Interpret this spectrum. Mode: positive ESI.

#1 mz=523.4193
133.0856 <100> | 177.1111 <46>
Best ion formula, uncertain: C28H59O8+. tR 7.5 min.

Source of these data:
Sample origin: Homo sapiens
Acquired on: maXis
Study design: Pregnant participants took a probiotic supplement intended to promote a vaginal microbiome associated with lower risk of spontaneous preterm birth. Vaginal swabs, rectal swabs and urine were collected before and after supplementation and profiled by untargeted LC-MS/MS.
Sample metadata: treatment: before probiotic supplement; material: rectal swab; method: C18 RP-UHPLC, positive, Bruker maXis Impact; clinical group: pregnant
Data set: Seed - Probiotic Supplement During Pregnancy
